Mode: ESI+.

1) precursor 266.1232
69.034 ... 53 (C4H5O+ (C6H15NO6 lost)),
85.029 ... 53 (C4H5O2+ (C6H15NO5 lost)),
86.061 ... 90 (C4H8NO+ (C6H12O6 lost)),
87.044 ... 208 (C4H7O2+ (C6H13NO5 lost)),
97.029 ... 74 (C5H5O2+ (C5H15NO5 lost)),
98.060 ... 153 (C5H8NO+ (C5H12O6 lost)),
104.071 ... 129 (C4H10NO2+ (C6H10O5 lost)),
116.071 ... 48 (C5H10NO2+ (C5H10O5 lost)),
128.071 ... 90 (C6H10NO2+ (C4H10O5 lost)),
134.033 ... 999,
146.081 ... 85 (C6H12NO3+ (C4H8O4 lost)),
182.081 ... 69 (C9H12NO3+ (CH8O4 lost)),
230.102 ... 178 (C10H16NO5+ (2 H2O lost)),
248.112 ... 447 (C10H18NO6+ (H2O lost)),
266.121 ... 204
Assignment: Likely formula C10H19NO7 ([M+H]+, ion C10H20NO7+). Likely class: Carboxylic acids and derivatives. (p = 0.92). RT 21 s.
Possible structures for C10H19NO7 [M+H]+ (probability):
1-[(3-carboxypropyl)amino]-1-deoxy-fructofuranose, O=C(O)CCCNCC1(O)OC(CO)C(O)C1O, p=0.29
O=C(O)CCCNCC1(O)OCC(O)C(O)C1O, p=0.09
O=C(O)CCCNC1C(O)OC(CO)C(O)C1O, p=0.06
O=C(O)CCCNCC(=O)C(O)C(O)C(O)CO, p=0.04
O=C(O)CCCNCC1OC(O)(CO)C(O)C1O, p=0.03
none of these, p=0.49

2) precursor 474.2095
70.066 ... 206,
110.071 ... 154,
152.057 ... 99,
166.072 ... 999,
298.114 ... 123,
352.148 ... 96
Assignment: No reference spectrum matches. Ranked ion formulas (unconfirmed): C21H36N3O5S2+ (score 0.26, explains 81%). Fragments with one fitting formula: 110.071 C5H8N3+, 70.066 C4H8N+. Commonly read as 110.071 (histidine immonium), 70.066 (proline immonium), though other structures fit. RT 37 s.

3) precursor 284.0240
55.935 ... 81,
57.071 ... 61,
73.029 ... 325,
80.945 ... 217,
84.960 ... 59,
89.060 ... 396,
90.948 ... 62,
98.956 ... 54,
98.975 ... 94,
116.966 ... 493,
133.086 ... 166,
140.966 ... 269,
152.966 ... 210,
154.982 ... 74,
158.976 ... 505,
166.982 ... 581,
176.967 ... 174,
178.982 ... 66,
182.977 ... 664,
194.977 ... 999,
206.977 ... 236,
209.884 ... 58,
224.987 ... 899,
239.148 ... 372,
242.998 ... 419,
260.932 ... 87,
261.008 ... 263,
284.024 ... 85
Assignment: Likely inorganic or metal-containing ion. (p = 0.80). RT 43 s.

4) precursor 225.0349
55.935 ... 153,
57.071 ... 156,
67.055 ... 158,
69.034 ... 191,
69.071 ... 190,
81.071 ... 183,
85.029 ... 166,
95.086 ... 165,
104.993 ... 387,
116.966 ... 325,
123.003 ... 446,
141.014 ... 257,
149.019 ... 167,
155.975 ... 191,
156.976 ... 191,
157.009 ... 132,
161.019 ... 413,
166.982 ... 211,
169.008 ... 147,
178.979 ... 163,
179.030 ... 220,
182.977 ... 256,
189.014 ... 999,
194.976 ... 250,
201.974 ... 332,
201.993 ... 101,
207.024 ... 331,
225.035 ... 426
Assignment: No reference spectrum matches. Ranked ion formulas (unconfirmed): C7H14O4PS+ (score 0.10, explains 67%). Neutral losses: H2O to 207.024, 2 H2O to 189.014, CH2O2 to 179.030, CH2O2 + H2O to 161.019. Fragments with one fitting formula: 85.029 C4H5O2+, 69.034 C4H5O+, 67.055 C5H7+. RT 70 s.

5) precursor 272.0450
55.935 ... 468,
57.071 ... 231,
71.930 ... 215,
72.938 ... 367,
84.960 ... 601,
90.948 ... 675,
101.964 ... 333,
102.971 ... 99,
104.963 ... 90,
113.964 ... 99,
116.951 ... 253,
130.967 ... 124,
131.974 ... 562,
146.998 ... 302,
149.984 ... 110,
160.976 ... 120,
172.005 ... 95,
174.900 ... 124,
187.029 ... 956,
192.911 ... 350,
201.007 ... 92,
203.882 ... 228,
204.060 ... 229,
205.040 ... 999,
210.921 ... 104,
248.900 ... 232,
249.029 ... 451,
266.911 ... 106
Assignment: Likely inorganic or metal-containing ion. (p = 0.65). RT 88 s.

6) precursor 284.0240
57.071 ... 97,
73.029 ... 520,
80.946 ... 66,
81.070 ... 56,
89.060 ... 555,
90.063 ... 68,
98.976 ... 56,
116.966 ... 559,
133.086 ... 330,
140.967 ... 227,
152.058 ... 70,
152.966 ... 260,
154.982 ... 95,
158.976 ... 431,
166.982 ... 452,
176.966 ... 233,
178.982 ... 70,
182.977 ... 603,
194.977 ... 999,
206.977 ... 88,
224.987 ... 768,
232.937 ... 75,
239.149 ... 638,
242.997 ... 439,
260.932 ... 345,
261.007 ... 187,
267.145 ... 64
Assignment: Likely inorganic or metal-containing ion. (p = 0.80). RT 96 s.

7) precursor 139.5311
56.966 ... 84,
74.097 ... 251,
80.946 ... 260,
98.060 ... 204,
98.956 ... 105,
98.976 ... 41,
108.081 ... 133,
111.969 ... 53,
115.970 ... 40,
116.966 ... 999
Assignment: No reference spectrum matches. Formula: undetermined. RT 114 s.

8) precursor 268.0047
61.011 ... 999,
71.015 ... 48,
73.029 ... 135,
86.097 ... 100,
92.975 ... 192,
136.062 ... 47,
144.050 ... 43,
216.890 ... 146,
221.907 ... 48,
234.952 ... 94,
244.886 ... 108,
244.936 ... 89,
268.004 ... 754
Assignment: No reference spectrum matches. Formula: undetermined. RT 154 s.

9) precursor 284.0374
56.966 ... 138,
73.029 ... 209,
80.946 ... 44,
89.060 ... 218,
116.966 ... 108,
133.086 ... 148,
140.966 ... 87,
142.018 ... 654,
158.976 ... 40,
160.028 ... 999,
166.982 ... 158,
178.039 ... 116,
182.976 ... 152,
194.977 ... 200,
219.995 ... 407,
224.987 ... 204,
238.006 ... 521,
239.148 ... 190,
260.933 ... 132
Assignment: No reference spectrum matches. Formula: undetermined. Fragments with one fitting formula: 89.060 C4H9O2+, 73.029 C3H5O2+. Commonly read as 89.060 (polyethylene glycol unit), though other structures fit. RT 155 s.

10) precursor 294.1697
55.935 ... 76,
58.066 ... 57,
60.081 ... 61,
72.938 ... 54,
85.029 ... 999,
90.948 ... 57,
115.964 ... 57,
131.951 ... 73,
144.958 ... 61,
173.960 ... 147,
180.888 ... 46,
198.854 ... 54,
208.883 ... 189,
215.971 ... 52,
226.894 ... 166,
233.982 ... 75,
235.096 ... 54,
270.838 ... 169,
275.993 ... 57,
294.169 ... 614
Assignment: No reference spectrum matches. Formula: undetermined. Fragments with one fitting formula: 85.029 C4H5O2+, 60.081 C3H10N+, 58.066 C3H8N+. Commonly read as 85.029 (the acylcarnitine marker), though other structures fit. RT 202 s.

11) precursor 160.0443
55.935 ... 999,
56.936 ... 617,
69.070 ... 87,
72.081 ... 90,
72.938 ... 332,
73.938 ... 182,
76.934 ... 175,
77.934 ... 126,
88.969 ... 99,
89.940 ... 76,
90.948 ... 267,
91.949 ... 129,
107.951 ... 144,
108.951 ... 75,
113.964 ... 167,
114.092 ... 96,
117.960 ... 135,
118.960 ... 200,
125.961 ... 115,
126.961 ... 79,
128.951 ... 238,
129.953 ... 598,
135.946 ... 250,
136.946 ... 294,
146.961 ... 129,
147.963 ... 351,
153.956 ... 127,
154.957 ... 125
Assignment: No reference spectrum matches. Formula: undetermined. Fragments with one fitting formula: 72.081 C4H10N+, 69.070 C5H9+. RT 217 s.

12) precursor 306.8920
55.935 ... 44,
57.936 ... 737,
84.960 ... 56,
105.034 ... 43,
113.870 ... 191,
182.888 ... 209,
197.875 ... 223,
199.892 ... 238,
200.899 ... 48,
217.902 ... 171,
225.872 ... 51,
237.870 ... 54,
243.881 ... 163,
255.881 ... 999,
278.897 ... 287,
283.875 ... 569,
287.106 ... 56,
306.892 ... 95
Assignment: Likely inorganic or metal-containing ion. (p = 0.80). RT 221 s.

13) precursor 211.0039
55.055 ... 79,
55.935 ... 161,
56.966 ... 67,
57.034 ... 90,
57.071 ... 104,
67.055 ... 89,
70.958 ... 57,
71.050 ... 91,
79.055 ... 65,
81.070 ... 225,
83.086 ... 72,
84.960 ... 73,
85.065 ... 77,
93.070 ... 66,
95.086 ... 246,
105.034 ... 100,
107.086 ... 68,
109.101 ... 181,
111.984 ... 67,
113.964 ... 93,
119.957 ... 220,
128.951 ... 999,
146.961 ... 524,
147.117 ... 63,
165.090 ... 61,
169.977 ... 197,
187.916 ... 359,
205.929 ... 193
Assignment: Likely inorganic or metal-containing ion. (p = 0.80). RT 266 s.

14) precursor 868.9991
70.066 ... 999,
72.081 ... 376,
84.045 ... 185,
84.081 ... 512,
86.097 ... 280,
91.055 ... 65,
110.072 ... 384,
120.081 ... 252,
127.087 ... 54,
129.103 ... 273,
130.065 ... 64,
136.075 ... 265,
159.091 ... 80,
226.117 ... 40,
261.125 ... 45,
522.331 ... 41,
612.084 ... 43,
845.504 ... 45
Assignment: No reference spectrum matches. Formula: undetermined. Fragments with one fitting formula: 130.065 C9H8N+, 129.103 C6H13N2O+, 127.087 C6H11N2O+, 120.081 C8H10N+, 110.072 C5H8N3+, 91.055 C7H7+, 86.097 C5H12N+, 84.081 C5H10N+, 84.045 C4H6NO+, 72.081 C4H10N+, 70.066 C4H8N+. Commonly read as 120.081 (phenylalanine immonium), 110.072 (histidine immonium), 86.097 (leucine or isoleucine immonium), though other structures fit. RT 272 s.

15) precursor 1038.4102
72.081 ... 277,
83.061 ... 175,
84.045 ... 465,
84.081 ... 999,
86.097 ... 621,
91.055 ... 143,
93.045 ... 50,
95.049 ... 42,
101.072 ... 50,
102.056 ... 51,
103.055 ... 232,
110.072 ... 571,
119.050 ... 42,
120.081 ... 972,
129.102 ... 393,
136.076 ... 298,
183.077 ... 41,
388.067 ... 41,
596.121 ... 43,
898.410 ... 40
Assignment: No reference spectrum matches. Formula: undetermined. Fragments with one fitting formula: 136.076 C8H10NO+, 120.081 C8H10N+, 110.072 C5H8N3+, 103.055 C8H7+, 102.056 C4H8NO2+, 101.072 C4H9N2O+, 93.045 C5H5N2+, 91.055 C7H7+, 86.097 C5H12N+, 84.081 C5H10N+, 84.045 C4H6NO+, 83.061 C4H7N2+, 72.081 C4H10N+. Commonly read as 136.076 (tyrosine immonium), 120.081 (phenylalanine immonium), 110.072 (histidine immonium), though other structures fit. RT 286 s.

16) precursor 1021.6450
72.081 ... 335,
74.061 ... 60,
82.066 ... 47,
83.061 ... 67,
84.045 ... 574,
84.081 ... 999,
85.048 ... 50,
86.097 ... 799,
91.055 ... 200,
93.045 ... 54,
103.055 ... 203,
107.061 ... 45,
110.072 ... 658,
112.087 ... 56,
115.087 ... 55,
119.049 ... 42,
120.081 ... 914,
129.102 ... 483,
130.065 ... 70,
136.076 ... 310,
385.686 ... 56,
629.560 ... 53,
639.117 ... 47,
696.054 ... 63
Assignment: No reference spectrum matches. Formula: undetermined. Fragments with one fitting formula: 136.076 C8H10NO+, 129.102 C6H13N2O+, 120.081 C8H10N+, 115.087 C5H11N2O+, 112.087 C5H10N3+, 110.072 C5H8N3+, 103.055 C8H7+, 93.045 C5H5N2+, 91.055 C7H7+, 86.097 C5H12N+, 84.081 C5H10N+, 84.045 C4H6NO+, 83.061 C4H7N2+, 74.061 C3H8NO+, 72.081 C4H10N+. Commonly read as 136.076 (tyrosine immonium), 120.081 (phenylalanine immonium), 110.072 (histidine immonium), though other structures fit. RT 292 s.

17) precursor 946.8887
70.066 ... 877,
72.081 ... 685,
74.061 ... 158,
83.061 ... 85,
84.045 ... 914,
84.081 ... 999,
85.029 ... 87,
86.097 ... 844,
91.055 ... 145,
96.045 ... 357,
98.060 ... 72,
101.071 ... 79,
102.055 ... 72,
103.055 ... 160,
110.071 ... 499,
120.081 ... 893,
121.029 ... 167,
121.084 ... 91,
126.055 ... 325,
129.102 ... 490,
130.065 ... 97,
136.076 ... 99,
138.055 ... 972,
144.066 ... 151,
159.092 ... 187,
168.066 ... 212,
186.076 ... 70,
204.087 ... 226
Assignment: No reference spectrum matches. Formula: undetermined. Fragments with one fitting formula: 168.066 C8H10NO3+, 159.092 C10H11N2+, 144.066 C6H10NO3+, 138.055 C7H8NO2+, 136.076 C8H10NO+, 130.065 C9H8N+, 129.102 C6H13N2O+, 126.055 C6H8NO2+, 120.081 C8H10N+, 110.071 C5H8N3+, 103.055 C8H7+, 102.055 C4H8NO2+, 101.071 C4H9N2O+, 98.060 C5H8NO+, 96.045 C5H6NO+, 91.055 C7H7+, 86.097 C5H12N+, 85.029 C4H5O2+, 84.081 C5H10N+, 84.045 C4H6NO+, 83.061 C4H7N2+, 74.061 C3H8NO+, 72.081 C4H10N+, 70.066 C4H8N+. Commonly read as 159.092 (tryptophan immonium), 120.081 (phenylalanine immonium), 110.071 (histidine immonium), though other structures fit. RT 311 s.

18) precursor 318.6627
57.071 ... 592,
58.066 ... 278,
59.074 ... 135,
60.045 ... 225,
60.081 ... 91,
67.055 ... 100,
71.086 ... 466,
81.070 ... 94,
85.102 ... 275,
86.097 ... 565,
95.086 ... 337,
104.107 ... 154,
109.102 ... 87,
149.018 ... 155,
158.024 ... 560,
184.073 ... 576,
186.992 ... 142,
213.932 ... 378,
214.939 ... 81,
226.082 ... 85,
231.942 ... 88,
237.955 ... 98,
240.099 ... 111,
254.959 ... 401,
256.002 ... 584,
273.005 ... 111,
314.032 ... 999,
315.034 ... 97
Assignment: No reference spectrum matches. Formula: undetermined. Fragments with one fitting formula: 109.102 C8H13+, 104.107 C5H14NO+, 95.086 C7H11+, 86.097 C5H12N+, 85.102 C6H13+, 81.070 C6H9+, 71.086 C5H11+, 67.055 C5H7+, 60.081 C3H10N+, 60.045 C2H6NO+, 58.066 C3H8N+, 57.071 C4H9+. Commonly read as 104.107 (choline), though other structures fit. RT 431 s.

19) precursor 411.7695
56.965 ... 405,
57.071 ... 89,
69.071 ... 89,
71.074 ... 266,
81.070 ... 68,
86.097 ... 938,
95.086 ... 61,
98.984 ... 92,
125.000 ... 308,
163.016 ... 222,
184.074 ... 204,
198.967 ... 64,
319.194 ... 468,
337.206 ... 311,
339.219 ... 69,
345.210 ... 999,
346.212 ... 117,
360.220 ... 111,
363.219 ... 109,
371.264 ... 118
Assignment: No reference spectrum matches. Formula: undetermined. Fragments with one fitting formula: 95.086 C7H11+, 86.097 C5H12N+, 81.070 C6H9+, 69.071 C5H9+, 57.071 C4H9+. RT 456 s.

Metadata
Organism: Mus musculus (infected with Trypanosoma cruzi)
MS platform: Q Exactive
Latitude and longitude as deposited: 35.19 N, 97.44 W
Treatment: carnitine
Health: acute Chagas disease
Method: polar C18, positive mode, Q Exactive
Extract: methanol (100%)
Material: blood plasma
Dataset: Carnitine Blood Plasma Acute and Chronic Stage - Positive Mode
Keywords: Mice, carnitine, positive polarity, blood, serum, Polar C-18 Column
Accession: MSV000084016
